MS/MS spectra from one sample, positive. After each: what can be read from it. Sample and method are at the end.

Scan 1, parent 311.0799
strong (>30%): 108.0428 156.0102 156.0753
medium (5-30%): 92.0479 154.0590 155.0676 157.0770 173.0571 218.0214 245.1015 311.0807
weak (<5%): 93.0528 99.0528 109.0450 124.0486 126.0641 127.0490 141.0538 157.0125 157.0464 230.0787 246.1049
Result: Likely Sulfadimethoxine, COc1cc(NS(=O)(=O)c2ccc(N)cc2)nc(OC)n1 (C12H14N4O4S, [M+H]+). Likely class: Benzene and substituted derivatives. Estimated probability 0.79. Retention time: 263 s.
Chance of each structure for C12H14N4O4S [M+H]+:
  Sulfadimethoxine, COc1cc(NS(=O)(=O)c2ccc(N)cc2)nc(OC)n1, p=0.79
  sulphamoprine, COc1cc(OC)nc(NS(=O)(=O)c2ccc(N)cc2)n1, p=0.09
  Sulfadoxine, COc1ncnc(NS(=O)(=O)c2ccc(N)cc2)c1OC, p=0.05
  other, p=0.07
Peaks:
  311.0807 precursor
  245.1015 C12H13N4O2+ loss of H2O2S
  218.0214 C6H8N3O4S+ (*S(=O)(=O)Nc1cc(OC)nc(OC)n1)
  156.0753 C6H10N3O2+ (*Nc1cc(OC)nc(OC)n1)
  156.0102 C6H6NO2S+ (*S(=O)(=O)c1ccc(N)cc1)
  155.0676 C6H9N3O2+•
  154.0590 C6H8N3O2+ (*Nc1cc(OC)nc(OC)n1)
  108.0428 C6H6NO+
  92.0479 C6H6N+ (*c1ccc(N)cc1)

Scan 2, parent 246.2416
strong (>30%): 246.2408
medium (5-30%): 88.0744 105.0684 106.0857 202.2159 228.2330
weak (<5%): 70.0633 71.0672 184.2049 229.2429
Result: Ion formula C14H32NO2+; adduct and structure open. Retention time: 305 s.

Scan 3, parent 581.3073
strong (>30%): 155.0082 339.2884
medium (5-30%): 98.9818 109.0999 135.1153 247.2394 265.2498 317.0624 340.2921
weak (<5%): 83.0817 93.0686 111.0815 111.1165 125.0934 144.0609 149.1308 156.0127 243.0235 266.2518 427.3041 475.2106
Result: Tentatively the lipid LPI 18:1 (C27H51O12P, [M+H-H2O]+). Estimated probability 0.53. Retention time: 415 s.
Peaks:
  265.2498 C18H33O+
  247.2394 C18H31+
  155.0082 C3H8O5P+
  149.1308 C11H17+
  135.1153 C10H15+
  109.0999 C8H13+

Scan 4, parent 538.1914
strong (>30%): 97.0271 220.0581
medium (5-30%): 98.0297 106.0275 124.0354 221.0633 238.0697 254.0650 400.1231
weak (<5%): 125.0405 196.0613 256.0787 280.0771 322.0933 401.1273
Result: [M+H]+ of C25H31NO12; a weak lead is O=C(OCC1(O)COC(OC2C(Oc3ccc(CCO)cc3)OC(CO)C(O)C2O)C1O)c1cccnc1 or something close to it. Likely class: Organooxygen compounds. Estimated probability 0.56. Retention time: 218 s.
Chance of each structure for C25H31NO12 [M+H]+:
  O=C(OCC1(O)COC(OC2C(Oc3ccc(CCO)cc3)OC(CO)C(O)C2O)C1O)c1cccnc1, p=0.56
  O=C(OCC1(O)COC(OC2C(Oc3ccc(CCO)cc3)OC(CO)C(O)C2O)C1O)c1ccccn1, p=0.08
  other, p=0.36
Peaks:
  256.0787 C11H14NO6+
  254.0650 C11H12NO6+
  238.0697 C11H12NO5+
  220.0581 C11H10NO4+
  106.0275 C6H4NO+
  97.0271 C5H5O2+

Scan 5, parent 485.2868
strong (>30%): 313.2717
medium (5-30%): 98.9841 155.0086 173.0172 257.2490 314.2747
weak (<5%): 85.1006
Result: Probably LPG 16:0, C22H45O9P, as [M+H]+. Estimated probability 0.89. Retention time: 426 s.
Peaks:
  313.2717 C19H37O3+
  155.0086 C3H8O5P+
  98.9841 H4O4P+

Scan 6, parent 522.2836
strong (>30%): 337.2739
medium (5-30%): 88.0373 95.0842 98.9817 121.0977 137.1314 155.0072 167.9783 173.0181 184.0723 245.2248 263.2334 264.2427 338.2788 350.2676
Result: Ion formula C24H45NO9P+; adduct and structure open. This scan alone may not settle the call. Retention time: 400 s.

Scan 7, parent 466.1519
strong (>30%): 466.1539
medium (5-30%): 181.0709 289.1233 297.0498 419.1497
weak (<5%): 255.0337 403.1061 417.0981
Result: Candidate ion formulas, none certain: C22H28NO8S+ (score 0.34, explains 100%). Retention time: 41 s.

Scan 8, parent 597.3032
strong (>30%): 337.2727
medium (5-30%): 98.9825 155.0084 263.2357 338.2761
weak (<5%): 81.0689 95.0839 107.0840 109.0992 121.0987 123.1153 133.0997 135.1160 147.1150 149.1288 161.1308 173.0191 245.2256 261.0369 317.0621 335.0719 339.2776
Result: Tentatively the lipid LPI 18:2 (C27H49O12P, [M+H]+). Estimated probability 0.67. Retention time: 395 s.
Peaks:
  337.2727 C21H37O3+
  263.2357 C18H31O+
  155.0084 C3H8O5P+
  98.9825 H4O4P+
  95.0839 C7H11+

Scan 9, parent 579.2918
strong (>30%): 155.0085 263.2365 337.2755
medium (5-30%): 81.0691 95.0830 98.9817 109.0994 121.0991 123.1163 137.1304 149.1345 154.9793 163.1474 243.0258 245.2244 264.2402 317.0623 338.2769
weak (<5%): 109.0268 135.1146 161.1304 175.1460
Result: Ion formula probably C27H48O11P+. Likely class: Glycerophospholipids. Estimated probability 0.80. Retention time: 395 s.
Peaks:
  245.2244 C18H29+
  243.0258 C13H7O5+
  163.1474 C12H19+
  161.1304 C12H17+
  155.0085 C3H8O5P+
  137.1304 C10H17+
  135.1146 C10H15+
  123.1163 C9H15+
  121.0991 C9H13+
  109.0994 C8H13+
  109.0268 C6H5O2+
  81.0691 C6H9+

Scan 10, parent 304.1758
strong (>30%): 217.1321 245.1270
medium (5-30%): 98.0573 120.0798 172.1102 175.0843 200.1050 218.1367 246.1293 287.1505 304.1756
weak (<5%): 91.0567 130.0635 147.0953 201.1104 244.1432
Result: Likely N=C(N)NCCCC1NC(=O)C(Cc2ccccc2)NC1=O or a close isomer (C15H21N5O2, [M+H]+). Likely class: Carboxylic acids and derivatives. Estimated probability 0.79. Retention time: 57 s.
Chance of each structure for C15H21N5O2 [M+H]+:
  N=C(N)NCCCC1NC(=O)C(Cc2ccccc2)NC1=O, p=0.79
  other, p=0.21
Peaks:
  304.1756 precursor
  245.1270 C14H17N2O2+ loss of CH5N3
  217.1321 C13H17N2O+ loss of C2H5N3O
  200.1050 C13H14NO+
  175.0843 C10H11N2O+
  172.1102 C12H14N+
  120.0798 C8H10N+

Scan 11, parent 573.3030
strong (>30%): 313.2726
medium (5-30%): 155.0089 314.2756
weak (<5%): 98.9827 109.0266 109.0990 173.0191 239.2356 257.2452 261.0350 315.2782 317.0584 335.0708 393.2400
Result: Probably LPI 16:0, C25H49O12P, as [M+H]+. Estimated probability 0.90. Retention time: 405 s.
Peaks:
  313.2726 C19H37O3+
  155.0089 C3H8O5P+

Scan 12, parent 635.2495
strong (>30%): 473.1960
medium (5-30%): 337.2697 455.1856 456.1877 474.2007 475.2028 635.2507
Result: Neutral losses: C6H10O5 to 473.1960, C6H12O6 to 455.1856. Retention time: 396 s.

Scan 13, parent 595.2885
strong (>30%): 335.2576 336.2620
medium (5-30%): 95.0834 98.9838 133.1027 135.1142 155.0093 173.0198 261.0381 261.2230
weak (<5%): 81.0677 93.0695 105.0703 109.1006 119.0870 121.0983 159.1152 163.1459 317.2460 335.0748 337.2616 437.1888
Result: Ion formula C27H48O12P+; adduct and structure open. Retention time: 377 s.

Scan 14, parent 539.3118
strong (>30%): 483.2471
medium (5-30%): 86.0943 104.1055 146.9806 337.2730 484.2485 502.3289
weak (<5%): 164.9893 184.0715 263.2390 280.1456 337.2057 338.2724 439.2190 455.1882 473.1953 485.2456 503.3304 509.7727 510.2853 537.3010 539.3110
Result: Neutral losses: C4H8 to 483.2471. By mass alone: 104.1055 C5H14NO+. Commonly read as 104.1055 (choline), though other structures fit. Retention time: 411 s.

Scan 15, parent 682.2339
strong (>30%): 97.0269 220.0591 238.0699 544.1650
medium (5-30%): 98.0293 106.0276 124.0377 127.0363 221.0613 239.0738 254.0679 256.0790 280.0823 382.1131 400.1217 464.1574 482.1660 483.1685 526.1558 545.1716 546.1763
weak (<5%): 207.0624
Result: Likely formula C31H39NO16 ([M+H]+, ion C31H40NO16+). Estimated probability 0.81. Retention time: 240 s.
Peaks:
  545.1716 C23H31NO14+•
  482.1660 C15H32NO16+
  464.1574 C15H30NO15+
  400.1217 C17H22NO10+
  256.0790 C11H14NO6+
  238.0699 C11H12NO5+
  220.0591 C11H10NO4+
  207.0624 C11H11O4+
  124.0377 C6H6NO2+
  106.0276 C6H4NO+
  97.0269 C5H5O2+

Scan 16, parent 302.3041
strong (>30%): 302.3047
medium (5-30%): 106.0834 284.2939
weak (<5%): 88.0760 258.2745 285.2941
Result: Likely formula C18H39NO2 ([M+H]+, ion C18H40NO2+). Retention time: 386 s.

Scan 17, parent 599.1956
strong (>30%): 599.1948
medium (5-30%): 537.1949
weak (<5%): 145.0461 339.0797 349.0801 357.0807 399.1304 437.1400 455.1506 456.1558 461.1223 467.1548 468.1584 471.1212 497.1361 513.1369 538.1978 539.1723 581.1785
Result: Neutral losses: H2O to 581.1785, C2H4O2 to 539.1723. Retention time: 214 s.

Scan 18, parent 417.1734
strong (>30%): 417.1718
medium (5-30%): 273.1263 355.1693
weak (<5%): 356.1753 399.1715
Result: Ion formula probably C17H30NaO10+. This scan alone may not settle the call. Retention time: 234 s.

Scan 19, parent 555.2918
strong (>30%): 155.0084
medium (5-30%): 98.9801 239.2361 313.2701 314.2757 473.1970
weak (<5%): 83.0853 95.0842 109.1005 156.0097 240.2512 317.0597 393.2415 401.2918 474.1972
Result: Probably LPI 16:0, C25H49O12P, as [M+H-H2O]+. Estimated probability 0.74. Retention time: 406 s.
Peaks:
  313.2701 C19H37O3+
  239.2361 C16H31O+
  155.0084 C3H8O5P+
  109.1005 C8H13+
  95.0842 C7H11+

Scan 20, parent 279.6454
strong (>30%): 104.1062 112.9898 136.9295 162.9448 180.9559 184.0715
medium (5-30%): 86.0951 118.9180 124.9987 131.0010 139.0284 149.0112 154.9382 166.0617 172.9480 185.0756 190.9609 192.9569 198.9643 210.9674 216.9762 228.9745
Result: Not annotated. Retention time: 410 s.

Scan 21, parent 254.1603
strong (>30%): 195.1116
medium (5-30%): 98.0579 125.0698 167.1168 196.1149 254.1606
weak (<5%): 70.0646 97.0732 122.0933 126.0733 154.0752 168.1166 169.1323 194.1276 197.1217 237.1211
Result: [M+H]+ of C11H19N5O2; a weak lead is Verpacamide A, NC(N)=NCCCC1NC(=O)C2CCCN2C1=O or something close to it. Likely class: Carboxylic acids and derivatives. Estimated probability 0.68. Retention time: 27 s.
Chance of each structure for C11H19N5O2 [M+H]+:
  Verpacamide A, NC(N)=NCCCC1NC(=O)C2CCCN2C1=O, p=0.68
  other, p=0.32
Peaks:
  254.1606 precursor
  195.1116 C10H15N2O2+ loss of CH5N3
  194.1276 C10H16N3O+ loss of CH4N2O
  167.1168 C9H15N2O+ loss of C2H5N3O
  125.0698 C6H9N2O+

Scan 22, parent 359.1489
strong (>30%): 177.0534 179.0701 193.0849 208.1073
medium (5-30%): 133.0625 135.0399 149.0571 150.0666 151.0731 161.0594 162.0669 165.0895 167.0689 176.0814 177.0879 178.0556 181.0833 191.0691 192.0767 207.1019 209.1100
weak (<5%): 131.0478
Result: Likely formula C20H22O6 ([M+H]+, ion C20H23O6+). Estimated probability 0.75. Retention time: 375 s.
Chance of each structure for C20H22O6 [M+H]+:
  COc1cc(C2Oc3cc(C(C)=O)ccc3OC2C)cc(OC)c1OC (in silico), p=0.15
  other, p=0.85
Peaks:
  208.1073 C12H16O3+•
  193.0849 C11H13O3+
  192.0767 C11H12O3+•
  191.0691 C11H11O3+
  181.0833 C10H13O3+
  177.0534 C10H9O3+
  176.0814 C11H12O2+•
  167.0689 C9H11O3+
  165.0895 C10H13O2+
  151.0731 C9H11O2+
  131.0478 C9H7O+

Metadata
Source given for the study: food metagenome
Mass spectrometer: maXis
Study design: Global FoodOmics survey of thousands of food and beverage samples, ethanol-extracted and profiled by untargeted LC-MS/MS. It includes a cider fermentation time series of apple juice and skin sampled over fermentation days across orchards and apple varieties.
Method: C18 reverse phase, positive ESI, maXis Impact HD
Extract: ethanol-water
Material: food
Data set: GFOP - Food - Plate1-26;28
